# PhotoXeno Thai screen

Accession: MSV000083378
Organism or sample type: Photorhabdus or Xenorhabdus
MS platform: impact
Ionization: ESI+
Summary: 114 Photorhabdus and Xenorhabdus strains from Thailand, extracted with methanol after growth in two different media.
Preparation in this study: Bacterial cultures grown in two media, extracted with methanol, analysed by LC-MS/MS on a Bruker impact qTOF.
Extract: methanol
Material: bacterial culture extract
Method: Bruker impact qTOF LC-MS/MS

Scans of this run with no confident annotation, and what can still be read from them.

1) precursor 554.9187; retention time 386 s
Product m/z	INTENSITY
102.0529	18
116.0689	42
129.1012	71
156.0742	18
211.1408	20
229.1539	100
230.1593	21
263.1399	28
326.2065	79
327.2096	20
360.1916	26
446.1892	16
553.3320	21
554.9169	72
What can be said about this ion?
Low-mass fragments fit 116.0689 C5H10NO2+, 102.0529 C4H8NO2+. No confident formula. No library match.

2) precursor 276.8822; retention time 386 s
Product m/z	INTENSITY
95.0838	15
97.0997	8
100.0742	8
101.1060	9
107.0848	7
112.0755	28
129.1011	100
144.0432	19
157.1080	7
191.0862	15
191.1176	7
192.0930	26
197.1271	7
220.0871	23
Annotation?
No confident formula. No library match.

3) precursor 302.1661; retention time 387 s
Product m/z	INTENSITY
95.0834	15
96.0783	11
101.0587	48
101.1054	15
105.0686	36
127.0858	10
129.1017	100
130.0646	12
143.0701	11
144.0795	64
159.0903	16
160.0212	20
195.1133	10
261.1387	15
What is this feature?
Low-mass fragments fit 101.1054 C5H13N2+. No confident formula. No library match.

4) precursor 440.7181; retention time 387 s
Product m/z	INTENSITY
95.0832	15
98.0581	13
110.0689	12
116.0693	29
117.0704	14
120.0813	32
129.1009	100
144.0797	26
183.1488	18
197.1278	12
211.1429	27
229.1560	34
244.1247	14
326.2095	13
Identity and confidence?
Low-mass fragments fit 116.0693 C5H10NO2+. No confident formula. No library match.

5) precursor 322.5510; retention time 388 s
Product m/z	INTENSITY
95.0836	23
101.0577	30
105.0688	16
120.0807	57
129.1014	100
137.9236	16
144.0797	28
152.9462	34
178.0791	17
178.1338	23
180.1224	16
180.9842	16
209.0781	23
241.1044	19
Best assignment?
No confident formula. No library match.

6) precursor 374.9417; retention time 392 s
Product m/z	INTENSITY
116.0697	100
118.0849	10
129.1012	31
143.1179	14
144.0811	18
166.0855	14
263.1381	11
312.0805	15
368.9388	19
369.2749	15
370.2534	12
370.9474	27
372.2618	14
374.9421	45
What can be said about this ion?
Low-mass fragments fit 118.0849 C5H12NO2+, 116.0697 C5H10NO2+. No confident formula. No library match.

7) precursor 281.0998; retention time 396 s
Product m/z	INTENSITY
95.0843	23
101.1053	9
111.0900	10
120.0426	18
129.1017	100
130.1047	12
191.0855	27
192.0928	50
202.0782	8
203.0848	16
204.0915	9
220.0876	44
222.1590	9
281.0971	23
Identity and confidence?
Low-mass fragments fit 101.1053 C5H13N2+. No confident formula. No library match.

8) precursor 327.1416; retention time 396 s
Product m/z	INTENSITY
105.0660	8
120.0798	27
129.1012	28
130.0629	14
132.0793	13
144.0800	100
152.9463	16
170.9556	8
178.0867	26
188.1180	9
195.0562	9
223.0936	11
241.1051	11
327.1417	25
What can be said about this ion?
No confident formula. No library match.

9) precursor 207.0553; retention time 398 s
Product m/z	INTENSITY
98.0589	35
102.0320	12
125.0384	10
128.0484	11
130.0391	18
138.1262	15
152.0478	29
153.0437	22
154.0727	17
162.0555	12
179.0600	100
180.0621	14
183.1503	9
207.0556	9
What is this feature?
Ion formula probably C13H7N2O+. (p = 0.68).
Peak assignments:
102.0320: C7H4N+ (C6H3NO lost)
152.0478: C11H6N+ (C2HNO lost)
179.0600: C12H7N2+ (CO lost)
207.0556: C13H7N2O+ (precursor)
Chance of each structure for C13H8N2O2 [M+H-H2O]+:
phenazine-1-carboxylic acid, O=C(O)c1cccc2nc3ccccc3nc12, p=0.30
not listed, p=0.70

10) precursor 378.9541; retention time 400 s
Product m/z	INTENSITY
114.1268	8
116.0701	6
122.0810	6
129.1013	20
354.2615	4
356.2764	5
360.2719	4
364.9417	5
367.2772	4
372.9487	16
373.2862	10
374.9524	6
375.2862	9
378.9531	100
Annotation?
Low-mass fragments fit 116.0701 C5H10NO2+, 114.1268 C7H16N+. No confident formula. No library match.

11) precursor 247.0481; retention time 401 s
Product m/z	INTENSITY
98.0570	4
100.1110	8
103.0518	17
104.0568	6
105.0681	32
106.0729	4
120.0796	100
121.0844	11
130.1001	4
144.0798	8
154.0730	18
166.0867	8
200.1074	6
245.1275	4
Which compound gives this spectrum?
Ion formula probably C13H8N2NaO2+. This ion alone may not settle the call. Some main peaks are unassigned, so the spectrum may be mixed.

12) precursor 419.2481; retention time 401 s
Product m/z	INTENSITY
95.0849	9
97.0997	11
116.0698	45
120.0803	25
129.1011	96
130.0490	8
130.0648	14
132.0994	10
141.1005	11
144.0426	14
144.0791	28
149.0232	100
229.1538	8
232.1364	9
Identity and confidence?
Low-mass fragments fit 116.0698 C5H10NO2+, 97.0997 C7H13+. No confident formula. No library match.

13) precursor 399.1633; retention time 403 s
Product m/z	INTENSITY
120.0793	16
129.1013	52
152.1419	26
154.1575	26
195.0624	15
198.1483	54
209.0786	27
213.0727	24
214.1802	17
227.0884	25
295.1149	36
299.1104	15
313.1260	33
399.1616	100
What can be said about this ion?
Low-mass fragments fit 154.1575 C10H20N+. Formula candidates: C20H23N4O5+ 0.20. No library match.

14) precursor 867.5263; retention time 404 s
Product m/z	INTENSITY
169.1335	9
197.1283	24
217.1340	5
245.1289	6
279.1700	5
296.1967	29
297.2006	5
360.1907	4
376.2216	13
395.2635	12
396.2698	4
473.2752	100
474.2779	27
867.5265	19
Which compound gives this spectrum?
Ion C45H71N8O9+, likely [M+H]+ of C45H70N8O9; structure open. (p = 0.80).
Peak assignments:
169.1335: C9H17N2O+
197.1283: C10H17N2O2+
217.1340: C13H17N2O+
867.5265: C45H71N8O9+ (precursor)

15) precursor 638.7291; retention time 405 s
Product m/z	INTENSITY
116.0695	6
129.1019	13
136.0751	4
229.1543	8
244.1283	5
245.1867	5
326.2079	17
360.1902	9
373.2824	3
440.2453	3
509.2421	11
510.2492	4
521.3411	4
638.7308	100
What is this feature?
Low-mass fragments fit 116.0695 C5H10NO2+. No confident formula. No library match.
